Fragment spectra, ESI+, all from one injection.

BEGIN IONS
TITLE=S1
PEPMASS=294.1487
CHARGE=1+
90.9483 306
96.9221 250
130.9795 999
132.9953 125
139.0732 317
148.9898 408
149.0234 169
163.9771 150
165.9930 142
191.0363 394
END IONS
Reads as iron adduct ion (FeC12H30O4+). A better scan would help confirm this. Confidence 0.82. RT = 40.5 min CE 30.

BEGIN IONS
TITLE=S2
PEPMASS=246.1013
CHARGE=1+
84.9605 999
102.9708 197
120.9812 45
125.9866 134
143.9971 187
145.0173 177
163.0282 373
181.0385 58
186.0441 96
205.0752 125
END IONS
Reads as calcium adduct ion (CaC9H20NO4+). Confidence 0.85. RT = 40.6 min CE 30.

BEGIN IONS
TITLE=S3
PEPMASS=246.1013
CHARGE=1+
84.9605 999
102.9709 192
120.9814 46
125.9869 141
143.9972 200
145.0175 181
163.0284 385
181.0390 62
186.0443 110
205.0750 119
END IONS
Reads as calcium adduct ion (CaC9H20NO4+). Confidence 0.85. RT = 40.9 min CE 30.

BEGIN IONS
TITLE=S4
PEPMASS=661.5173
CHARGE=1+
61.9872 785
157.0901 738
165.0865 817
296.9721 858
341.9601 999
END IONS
The ion is C39H74KO5+. Another ion of the same compound would help confirm this. Much of the strong signal is not assigned to this ion. RT = 40.5 min CE 30.

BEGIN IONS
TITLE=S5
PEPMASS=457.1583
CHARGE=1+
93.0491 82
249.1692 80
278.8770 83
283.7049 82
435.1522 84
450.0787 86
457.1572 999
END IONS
Tentative composition C21H26N2NaO8+. Another ion of the same compound would help confirm this. RT = 40.7 min CE 30.

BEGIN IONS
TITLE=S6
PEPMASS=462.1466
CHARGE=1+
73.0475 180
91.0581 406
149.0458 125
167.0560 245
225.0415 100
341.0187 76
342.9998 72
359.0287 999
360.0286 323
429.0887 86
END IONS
Likely siloxane background ion. Confidence 0.95. RT = 40.6 min CE 30.

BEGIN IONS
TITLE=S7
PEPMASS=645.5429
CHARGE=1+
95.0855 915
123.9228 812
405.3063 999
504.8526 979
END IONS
Tentative composition C39H74NaO5+. A better scan would help confirm this. Much of the strong signal is not assigned to this ion. RT = 40.6 min CE 30.

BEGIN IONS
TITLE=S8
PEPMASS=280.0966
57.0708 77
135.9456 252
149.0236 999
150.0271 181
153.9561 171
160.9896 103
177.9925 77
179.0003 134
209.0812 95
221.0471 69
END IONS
Ranked ion formulas (unconfirmed): C17H14NO3+ (26% of fragment height). RT = 40.6 min CE 30.

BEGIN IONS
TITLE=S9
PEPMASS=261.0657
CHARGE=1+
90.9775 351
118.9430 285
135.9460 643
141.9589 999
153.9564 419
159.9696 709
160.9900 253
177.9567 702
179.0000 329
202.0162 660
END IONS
Reads as iron adduct ion (FeC9H19NO4+). Confidence 0.83. RT = 40.9 min CE 30.

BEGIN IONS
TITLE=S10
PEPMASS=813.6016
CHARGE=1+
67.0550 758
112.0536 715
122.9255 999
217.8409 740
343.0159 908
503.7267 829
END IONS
The ion is C48H86KO7+. Another ion of the same compound would help confirm this. Much of the strong signal is not assigned to this ion. RT = 40.5 min CE 30.

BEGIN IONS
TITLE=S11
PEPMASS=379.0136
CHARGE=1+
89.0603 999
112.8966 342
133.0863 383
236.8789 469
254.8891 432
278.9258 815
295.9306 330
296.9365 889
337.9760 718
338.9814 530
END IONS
Likely inorganic or metal-containing ion. Confidence 0.80. RT = 40.5 min CE 30.

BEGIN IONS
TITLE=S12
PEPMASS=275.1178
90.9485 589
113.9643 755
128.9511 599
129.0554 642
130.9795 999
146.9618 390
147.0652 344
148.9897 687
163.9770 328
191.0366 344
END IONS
Reads as iron adduct ion (FeC11H25NO3+). Confidence 0.91. RT = 40.9 min CE 30.

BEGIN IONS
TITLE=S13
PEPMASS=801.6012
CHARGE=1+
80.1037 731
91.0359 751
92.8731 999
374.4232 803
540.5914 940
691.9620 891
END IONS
The ion is C47H86KO7+. Another ion of the same compound would help confirm this. Much of the strong signal is not assigned to this ion. RT = 40.6 min CE 30.

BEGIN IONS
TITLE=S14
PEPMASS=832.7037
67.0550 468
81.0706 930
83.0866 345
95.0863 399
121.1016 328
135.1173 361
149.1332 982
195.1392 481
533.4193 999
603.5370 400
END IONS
Unassigned. RT = 40.8 min CE 30.

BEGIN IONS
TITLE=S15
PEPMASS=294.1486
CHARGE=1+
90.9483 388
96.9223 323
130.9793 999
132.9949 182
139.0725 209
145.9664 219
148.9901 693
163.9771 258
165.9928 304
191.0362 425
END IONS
Reads as iron adduct ion (FeC12H30O4+). Confidence 0.83. RT = 40.8 min CE 30.

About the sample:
Species named by the depositors: Reticulitermes speratus
Acquired on: Q Exactive
Sample metadata: isolate: SQMC_MT552; tissue: Secondary queen midgut content; organism: Reticulitermes speratus; sex: female
Repository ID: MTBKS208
